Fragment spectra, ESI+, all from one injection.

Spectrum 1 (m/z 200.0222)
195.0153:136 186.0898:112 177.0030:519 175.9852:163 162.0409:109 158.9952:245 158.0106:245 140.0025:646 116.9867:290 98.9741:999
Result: Probably not a sample metabolite as such: calcium adduct ion, CaC6H10NO4+. Confidence 0.96. Elutes at 208 s.

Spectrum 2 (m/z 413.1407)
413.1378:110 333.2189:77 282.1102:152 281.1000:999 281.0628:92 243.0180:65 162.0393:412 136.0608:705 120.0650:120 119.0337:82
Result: [M+H]+ of C15H20N6O8; best candidate, uncertain: N6-Threonylcarbamoyladenosine, CC(O)C(NC(=O)Nc1ncnc2c1ncn2C1OC(CO)C(O)C1O)C(=O)O. Likely class: Purine nucleosides. Confidence 0.52. Elutes at 213 s.
Structure candidates for C15H20N6O8 [M+H]+, most likely first: N6-Threonylcarbamoyladenosine, CC(O)C(NC(=O)Nc1ncnc2c1ncn2C1OC(CO)C(O)C1O)C(=O)O 0.52 | not listed 0.48
Assigned peaks: 120.0650 = C4H10NO3+ | 413.1378 = C15H21N6O8+ (precursor)

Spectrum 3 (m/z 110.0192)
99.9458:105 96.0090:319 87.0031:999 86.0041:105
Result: Probably not a sample metabolite as such: magnesium adduct ion, MgC2H7O2Na+. A better scan would help confirm this. Confidence 0.79. Elutes at 214 s.

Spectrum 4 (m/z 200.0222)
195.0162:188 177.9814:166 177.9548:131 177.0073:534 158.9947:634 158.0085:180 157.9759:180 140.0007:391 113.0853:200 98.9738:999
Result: Probably not a sample metabolite as such: calcium adduct ion, CaC6H10NO4+. Confidence 0.96. Elutes at 214 s.

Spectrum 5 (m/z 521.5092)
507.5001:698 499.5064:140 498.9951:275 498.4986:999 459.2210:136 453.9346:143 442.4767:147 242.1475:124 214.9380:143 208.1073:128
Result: No annotation. Elutes at 214 s.

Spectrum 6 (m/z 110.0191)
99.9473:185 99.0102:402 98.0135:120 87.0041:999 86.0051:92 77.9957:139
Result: Probably not a sample metabolite as such: magnesium adduct ion, MgC2H7O2Na+. A better scan would help confirm this. Confidence 0.80. Elutes at 215 s.

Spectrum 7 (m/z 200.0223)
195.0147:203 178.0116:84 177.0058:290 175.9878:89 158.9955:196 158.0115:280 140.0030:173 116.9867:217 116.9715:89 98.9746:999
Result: Probably not a sample metabolite as such: calcium adduct ion, CaC6H10NO4+. Confidence 0.97. Elutes at 215 s.

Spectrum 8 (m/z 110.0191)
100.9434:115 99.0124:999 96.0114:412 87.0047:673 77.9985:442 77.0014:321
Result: Probably not a sample metabolite as such: magnesium adduct ion, MgC2H7O2Na+. Confidence 0.81. Elutes at 218 s.

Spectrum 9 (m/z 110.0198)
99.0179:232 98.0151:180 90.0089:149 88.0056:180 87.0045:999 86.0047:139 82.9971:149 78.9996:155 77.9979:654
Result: Probably not a sample metabolite as such: magnesium adduct ion, MgC2H7O2Na+. A better scan would help confirm this. Confidence 0.80. Elutes at 219 s.

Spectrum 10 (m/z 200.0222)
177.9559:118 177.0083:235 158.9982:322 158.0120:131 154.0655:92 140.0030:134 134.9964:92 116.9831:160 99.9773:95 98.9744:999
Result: Probably not a sample metabolite as such: calcium adduct ion, CaC6H10NO4+. A better scan would help confirm this. Confidence 0.94. Elutes at 220 s.

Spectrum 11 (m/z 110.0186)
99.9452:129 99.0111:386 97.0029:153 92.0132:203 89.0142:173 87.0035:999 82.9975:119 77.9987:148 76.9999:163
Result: Probably not a sample metabolite as such: magnesium adduct ion, MgC2H7O2Na+. A better scan would help confirm this. Confidence 0.80. Elutes at 220 s.

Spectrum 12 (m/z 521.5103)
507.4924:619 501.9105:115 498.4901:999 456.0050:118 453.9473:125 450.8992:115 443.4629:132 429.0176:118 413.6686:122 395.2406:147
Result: Losses from the precursor: C6H6 to 443.4629. Elutes at 221 s.

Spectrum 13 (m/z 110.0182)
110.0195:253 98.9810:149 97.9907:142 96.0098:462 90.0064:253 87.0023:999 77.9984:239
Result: Probably not a sample metabolite as such: magnesium adduct ion, MgC2H7O2Na+. A better scan would help confirm this. Confidence 0.80. Elutes at 223 s.

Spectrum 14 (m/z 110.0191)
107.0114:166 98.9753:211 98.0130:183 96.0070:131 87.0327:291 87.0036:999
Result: Probably not a sample metabolite as such: magnesium adduct ion, MgC2H7O2Na+. A better scan would help confirm this. Confidence 0.80. Elutes at 228 s.

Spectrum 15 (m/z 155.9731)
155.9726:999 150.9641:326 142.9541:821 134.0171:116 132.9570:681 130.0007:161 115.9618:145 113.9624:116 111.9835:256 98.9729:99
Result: Likely inorganic or metal-containing ion. Confidence 0.80. Elutes at 228 s.

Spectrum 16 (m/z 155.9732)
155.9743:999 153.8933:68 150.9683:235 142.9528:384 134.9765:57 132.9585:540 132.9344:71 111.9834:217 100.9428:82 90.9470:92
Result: Likely inorganic or metal-containing ion. Confidence 0.80. Elutes at 230 s.

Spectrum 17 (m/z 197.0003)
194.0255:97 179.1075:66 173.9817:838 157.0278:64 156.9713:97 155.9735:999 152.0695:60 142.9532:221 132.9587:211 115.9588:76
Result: Likely inorganic or metal-containing ion. Confidence 0.80. Elutes at 230 s.

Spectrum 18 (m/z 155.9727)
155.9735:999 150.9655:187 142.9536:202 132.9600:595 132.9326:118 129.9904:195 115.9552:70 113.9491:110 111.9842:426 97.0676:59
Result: Likely inorganic or metal-containing ion. Confidence 0.80. Elutes at 231 s.

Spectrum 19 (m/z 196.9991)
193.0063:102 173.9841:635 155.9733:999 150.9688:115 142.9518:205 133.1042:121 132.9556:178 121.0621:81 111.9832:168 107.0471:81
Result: Likely inorganic or metal-containing ion. Confidence 0.80. Elutes at 231 s.

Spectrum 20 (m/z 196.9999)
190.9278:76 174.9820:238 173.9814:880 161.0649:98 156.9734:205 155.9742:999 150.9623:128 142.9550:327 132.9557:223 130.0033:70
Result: Likely inorganic or metal-containing ion. Confidence 0.80. Elutes at 232 s.

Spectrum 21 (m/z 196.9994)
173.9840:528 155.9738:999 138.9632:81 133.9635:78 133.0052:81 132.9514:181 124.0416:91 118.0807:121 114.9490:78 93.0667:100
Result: Likely inorganic or metal-containing ion. A better scan would help confirm this. Confidence 0.78. Elutes at 233 s.

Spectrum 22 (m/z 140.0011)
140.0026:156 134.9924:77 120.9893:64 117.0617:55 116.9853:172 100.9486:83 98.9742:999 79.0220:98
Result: Likely inorganic or metal-containing ion. Confidence 0.80. Elutes at 244 s.

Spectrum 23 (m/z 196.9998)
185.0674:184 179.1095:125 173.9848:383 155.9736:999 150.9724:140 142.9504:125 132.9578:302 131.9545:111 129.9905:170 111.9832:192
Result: Likely inorganic or metal-containing ion. A better scan would help confirm this. Confidence 0.78. Elutes at 244 s.

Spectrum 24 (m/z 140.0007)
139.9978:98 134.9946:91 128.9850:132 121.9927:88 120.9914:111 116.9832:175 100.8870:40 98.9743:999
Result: Likely inorganic or metal-containing ion. Confidence 0.80. Elutes at 245 s.

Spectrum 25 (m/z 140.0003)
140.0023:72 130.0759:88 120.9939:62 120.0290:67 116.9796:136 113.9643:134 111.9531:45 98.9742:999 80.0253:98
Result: Likely inorganic or metal-containing ion. Confidence 0.80. Elutes at 246 s.

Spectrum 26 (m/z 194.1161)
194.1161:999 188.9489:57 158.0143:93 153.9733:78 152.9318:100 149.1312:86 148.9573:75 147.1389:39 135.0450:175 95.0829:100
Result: Tentative composition C11H16NO2+. A better scan would help confirm this. Elutes at 249 s.

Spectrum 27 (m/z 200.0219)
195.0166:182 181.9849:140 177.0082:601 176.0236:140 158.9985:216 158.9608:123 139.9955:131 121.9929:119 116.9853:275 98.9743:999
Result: Probably not a sample metabolite as such: calcium adduct ion, CaC6H10NO4+. A better scan would help confirm this. Confidence 0.95. Elutes at 254 s.

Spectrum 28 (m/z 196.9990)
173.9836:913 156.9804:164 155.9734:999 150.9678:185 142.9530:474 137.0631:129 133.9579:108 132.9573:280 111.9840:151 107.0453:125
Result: Likely inorganic or metal-containing ion. Confidence 0.80. Elutes at 254 s.

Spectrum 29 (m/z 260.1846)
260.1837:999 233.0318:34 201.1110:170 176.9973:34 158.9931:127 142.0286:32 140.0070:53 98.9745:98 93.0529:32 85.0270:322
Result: Tentative composition C13H26NO4+. Likely class: Fatty Acyls. Confidence 0.74. Elutes at 254 s.
Assigned peaks: 85.0270 = C4H5O2+ | 201.1110 = C10H17O4+ loss of C3H9N | 260.1837 = C13H26NO4+ (precursor)

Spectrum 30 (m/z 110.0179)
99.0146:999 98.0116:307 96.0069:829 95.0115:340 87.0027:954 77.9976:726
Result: Probably not a sample metabolite as such: magnesium adduct ion, MgC2H7O2Na+. Confidence 0.81. Elutes at 256 s.

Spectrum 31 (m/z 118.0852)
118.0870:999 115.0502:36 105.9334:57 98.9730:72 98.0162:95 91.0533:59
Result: Tentative composition C5H12NO2+. A better scan would help confirm this. Elutes at 256 s.

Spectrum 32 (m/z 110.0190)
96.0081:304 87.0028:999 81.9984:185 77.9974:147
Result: Probably not a sample metabolite as such: magnesium adduct ion, MgC2H7O2Na+. A better scan would help confirm this. Confidence 0.80. Elutes at 257 s.

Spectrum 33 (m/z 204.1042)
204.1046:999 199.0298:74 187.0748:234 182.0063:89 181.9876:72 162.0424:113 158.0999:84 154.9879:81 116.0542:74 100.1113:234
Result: Composition C9H18NO2S+; not identified further. A better scan would help confirm this. Elutes at 258 s.

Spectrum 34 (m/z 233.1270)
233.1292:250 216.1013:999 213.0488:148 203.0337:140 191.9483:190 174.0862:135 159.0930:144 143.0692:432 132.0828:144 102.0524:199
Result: Composition C13H17N2O2+; not identified further. A better scan would help confirm this. Elutes at 259 s.

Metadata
Source: Mus musculus
MS platform: maXis
Sample metadata: health: autism spectrum disorder model
Project: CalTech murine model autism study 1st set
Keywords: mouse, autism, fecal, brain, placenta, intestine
